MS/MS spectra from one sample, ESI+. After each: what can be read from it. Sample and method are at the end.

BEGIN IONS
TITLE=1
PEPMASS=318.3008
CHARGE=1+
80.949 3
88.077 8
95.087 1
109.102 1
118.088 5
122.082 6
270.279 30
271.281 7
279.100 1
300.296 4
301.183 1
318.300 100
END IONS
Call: Tentative composition C18H40NO3+. A better scan would help confirm this. Confidence 0.85. Retention time: 4.9 min.
Peak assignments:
m/z 95.087 C7H11+
m/z 109.102 C8H13+
m/z 122.082 C4H12NO3+
m/z 270.279 C17H36NO+ (loss of CH4O2)
m/z 318.300 precursor

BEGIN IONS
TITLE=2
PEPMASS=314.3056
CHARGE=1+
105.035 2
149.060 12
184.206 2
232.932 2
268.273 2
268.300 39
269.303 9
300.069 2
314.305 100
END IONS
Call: Tentative composition C19H40NO2+. The call may need more than this one scan. Confidence 0.70. Retention time: 4.6 min.
Peak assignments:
m/z 184.206 C12H26N+
m/z 268.300 C18H38N+ (loss of CH2O2)
m/z 314.305 precursor
Chance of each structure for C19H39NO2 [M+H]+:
CCCCCCCCCCCC(NCCCCCC)C(=O)O (in silico): 10%
something else: 90%

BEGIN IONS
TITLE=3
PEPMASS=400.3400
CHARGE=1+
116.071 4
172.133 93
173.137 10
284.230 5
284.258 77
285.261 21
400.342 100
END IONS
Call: Tentative formulas, best first: C23H46NO4+ (score 0.42, explains 52%). Retention time: 5.1 min.

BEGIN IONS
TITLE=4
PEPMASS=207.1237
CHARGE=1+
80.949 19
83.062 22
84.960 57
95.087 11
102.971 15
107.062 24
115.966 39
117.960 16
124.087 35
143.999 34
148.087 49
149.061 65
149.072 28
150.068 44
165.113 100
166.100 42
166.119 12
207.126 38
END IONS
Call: Tentative composition C10H15N4O+. The call may need more than this one scan. Much of the strong signal is not assigned to this ion. Retention time: 5.1 min.

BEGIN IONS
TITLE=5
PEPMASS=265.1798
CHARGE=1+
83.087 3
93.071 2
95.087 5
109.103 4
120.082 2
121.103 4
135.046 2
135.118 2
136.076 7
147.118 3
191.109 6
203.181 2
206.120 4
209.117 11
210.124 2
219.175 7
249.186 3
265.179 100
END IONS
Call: Neutral losses: CH2O2 to 219.175, C4H8 to 209.117. Small ions: 147.118 C11H15+. Retention time: 4.9 min.

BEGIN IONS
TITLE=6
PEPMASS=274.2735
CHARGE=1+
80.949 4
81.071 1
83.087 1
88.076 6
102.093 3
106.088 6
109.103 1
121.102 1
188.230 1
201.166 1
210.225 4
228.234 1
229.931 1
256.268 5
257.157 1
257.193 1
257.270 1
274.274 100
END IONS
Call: Composition C16H36NO2+; not identified further. Retention time: 5.1 min.

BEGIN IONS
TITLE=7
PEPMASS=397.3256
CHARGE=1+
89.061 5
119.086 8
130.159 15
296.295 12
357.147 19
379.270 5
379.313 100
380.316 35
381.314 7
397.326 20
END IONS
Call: Small ions: 130.159 C8H20N+, 119.086 C9H11+. Retention time: 5.2 min.

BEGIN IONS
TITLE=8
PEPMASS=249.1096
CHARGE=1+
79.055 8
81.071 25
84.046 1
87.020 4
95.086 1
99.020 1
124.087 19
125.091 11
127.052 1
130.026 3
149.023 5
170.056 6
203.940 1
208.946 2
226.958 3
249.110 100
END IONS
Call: C12H18NaO4+; most likely C12H18O4 as [M+Na]+. No structure assigned. Another ion of the same compound would help confirm this. Confidence 0.78. Retention time: 4.8 min.
Peak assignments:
m/z 79.055 C6H7+
m/z 81.071 C6H9+
m/z 95.086 C7H11+
m/z 249.110 precursor

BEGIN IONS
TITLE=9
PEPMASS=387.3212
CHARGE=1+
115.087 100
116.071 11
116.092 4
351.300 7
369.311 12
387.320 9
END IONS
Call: Tentatively 3-hydroxyhexadecanoyl ornithine, CCCCCCCCCCCCCC(O)CC(=O)NC(CCCN)C(=O)O or a related isomer (C21H42N2O4, [M+H]+). Class: Carboxylic acids and derivatives. Confidence 0.55. Retention time: 4.7 min.
Peak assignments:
m/z 115.087 C5H11N2O+
m/z 116.071 C5H10NO2+
m/z 351.300 C21H39N2O2+ (loss of 2 H2O)
m/z 369.311 C21H41N2O3+ (loss of H2O)
m/z 387.320 precursor
Chance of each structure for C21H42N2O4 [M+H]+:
3-hydroxyhexadecanoyl ornithine, CCCCCCCCCCCCCC(O)CC(=O)NC(CCCN)C(=O)O: 55%
something else: 45%

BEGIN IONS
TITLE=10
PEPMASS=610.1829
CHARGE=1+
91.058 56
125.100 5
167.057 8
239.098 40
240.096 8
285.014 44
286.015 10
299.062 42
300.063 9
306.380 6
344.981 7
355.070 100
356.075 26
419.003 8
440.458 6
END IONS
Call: Likely siloxane background ion. Confidence 0.95. Retention time: 4.4 min.

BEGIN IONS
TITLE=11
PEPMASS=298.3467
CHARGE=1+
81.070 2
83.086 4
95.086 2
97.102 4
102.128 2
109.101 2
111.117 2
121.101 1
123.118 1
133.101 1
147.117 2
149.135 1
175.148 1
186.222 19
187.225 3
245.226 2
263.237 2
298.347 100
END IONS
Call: Tentative composition C20H44N+. Class: Organonitrogen compounds. Confidence 0.78. Retention time: 4.6 min.
Peak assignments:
m/z 83.086 C6H11+
m/z 97.102 C7H13+
m/z 102.128 C6H16N+
m/z 111.117 C8H15+
m/z 186.222 C12H28N+
m/z 298.347 precursor

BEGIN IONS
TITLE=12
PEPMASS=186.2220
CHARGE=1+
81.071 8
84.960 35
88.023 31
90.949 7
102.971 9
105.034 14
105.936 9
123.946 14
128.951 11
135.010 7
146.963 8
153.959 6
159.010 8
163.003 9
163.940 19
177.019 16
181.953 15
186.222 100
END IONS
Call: Tentative composition C12H28N+. May be an in-source fragment. Much of the strong signal is not assigned to this ion. Retention time: 4.4 min.

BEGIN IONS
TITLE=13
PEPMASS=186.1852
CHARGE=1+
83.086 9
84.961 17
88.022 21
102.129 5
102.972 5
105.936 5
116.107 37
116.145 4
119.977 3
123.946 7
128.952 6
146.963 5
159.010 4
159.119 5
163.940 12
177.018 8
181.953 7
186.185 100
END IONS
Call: Tentative composition C11H24NO+. Retention time: 4.9 min.

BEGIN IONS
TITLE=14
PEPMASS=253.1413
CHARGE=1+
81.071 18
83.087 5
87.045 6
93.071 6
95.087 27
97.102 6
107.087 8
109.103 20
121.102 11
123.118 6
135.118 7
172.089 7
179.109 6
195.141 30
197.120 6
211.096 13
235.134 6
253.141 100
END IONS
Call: Tentative composition C12H22NaO4+. The call may need more than this one scan. Retention time: 4.9 min.

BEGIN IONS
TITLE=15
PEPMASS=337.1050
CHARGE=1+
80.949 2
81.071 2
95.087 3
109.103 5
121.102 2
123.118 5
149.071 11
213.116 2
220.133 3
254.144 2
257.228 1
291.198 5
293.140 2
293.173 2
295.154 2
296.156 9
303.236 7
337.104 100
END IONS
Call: Tentative composition C18H18NaO5+. The call may need more than this one scan. Retention time: 5.2 min.

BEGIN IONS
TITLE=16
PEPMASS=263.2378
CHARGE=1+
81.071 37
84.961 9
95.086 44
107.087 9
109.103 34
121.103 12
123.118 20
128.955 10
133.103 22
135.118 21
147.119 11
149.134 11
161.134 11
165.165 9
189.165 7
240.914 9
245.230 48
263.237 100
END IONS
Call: Composition C18H31O+; not identified further. A better scan would help confirm this. Retention time: 4.7 min.

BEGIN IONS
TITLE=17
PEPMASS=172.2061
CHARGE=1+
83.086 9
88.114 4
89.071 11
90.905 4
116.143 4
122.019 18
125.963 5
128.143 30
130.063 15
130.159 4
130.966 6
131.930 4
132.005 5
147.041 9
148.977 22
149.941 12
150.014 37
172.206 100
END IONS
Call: Tentative composition C11H26N+. Retention time: 4.8 min.

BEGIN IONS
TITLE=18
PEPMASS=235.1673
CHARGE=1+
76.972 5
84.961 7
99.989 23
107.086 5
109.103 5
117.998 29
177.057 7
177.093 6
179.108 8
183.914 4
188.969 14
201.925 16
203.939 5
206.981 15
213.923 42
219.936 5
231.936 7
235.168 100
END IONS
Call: Tentative composition C13H24NaO2+. Another ion of the same compound would help confirm this. Retention time: 4.7 min.

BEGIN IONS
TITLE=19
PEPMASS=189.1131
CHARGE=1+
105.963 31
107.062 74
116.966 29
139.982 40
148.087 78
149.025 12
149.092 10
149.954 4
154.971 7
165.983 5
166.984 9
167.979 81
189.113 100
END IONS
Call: Tentative composition C9H17O4+. The call may need more than this one scan. Much of the strong signal is not assigned to this ion. Retention time: 4.8 min.

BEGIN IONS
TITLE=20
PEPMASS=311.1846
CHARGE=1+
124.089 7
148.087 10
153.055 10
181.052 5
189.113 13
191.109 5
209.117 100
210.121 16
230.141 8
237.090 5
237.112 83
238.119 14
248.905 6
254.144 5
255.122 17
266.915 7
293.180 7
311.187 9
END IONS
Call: Tentative composition C17H27O5+. Confidence 0.58. Retention time: 4.5 min.
Peak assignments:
m/z 153.055 C8H9O3+
m/z 189.113 C9H17O4+
m/z 209.117 C12H17O3+
m/z 237.112 C13H17O4+ (loss of C4H10O)
m/z 238.119 C13H18O4+•
m/z 255.122 C13H19O5+ (loss of C4H8)
m/z 311.187 precursor

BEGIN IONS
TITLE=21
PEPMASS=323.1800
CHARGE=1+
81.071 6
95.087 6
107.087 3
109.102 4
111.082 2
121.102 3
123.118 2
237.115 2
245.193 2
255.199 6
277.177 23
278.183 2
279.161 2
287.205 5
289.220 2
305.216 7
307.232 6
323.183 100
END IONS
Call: Tentative formulas, best first: C13H27N2O7+ (score 0.18, explains 37%). Small ions: 123.118 C9H15+, 121.102 C9H13+, 111.082 C7H11O+, 109.102 C8H13+, 107.087 C8H11+. Retention time: 5.1 min.

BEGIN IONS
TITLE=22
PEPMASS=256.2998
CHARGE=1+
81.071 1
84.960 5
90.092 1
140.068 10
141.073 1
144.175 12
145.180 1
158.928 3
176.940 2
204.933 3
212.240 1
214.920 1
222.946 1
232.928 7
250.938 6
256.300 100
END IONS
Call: Composition C17H38N+; not identified further. A better scan would help confirm this. Retention time: 4.6 min.

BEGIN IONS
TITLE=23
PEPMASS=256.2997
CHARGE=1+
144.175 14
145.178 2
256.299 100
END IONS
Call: Composition C17H38N+; not identified further. Class: Organonitrogen compounds. Confidence 1.00. Retention time: 4.7 min.
Peak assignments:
m/z 144.175 C9H22N+
m/z 256.299 precursor

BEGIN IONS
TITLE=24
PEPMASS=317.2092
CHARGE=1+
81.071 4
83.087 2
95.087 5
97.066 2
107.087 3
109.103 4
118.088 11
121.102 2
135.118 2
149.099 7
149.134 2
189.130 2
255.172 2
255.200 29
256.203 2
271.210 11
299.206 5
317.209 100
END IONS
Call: Composition C18H30NaO3+; not identified further. Another ion of the same compound would help confirm this. Retention time: 5.1 min.

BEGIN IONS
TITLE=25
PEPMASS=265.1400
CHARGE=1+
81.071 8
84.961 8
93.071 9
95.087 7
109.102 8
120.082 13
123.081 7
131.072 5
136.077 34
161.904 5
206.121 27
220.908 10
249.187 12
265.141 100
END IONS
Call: Small ions: 123.081 C8H11O+. Retention time: 4.6 min.

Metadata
Acquired on: Q Exactive
Run type: blank
Project: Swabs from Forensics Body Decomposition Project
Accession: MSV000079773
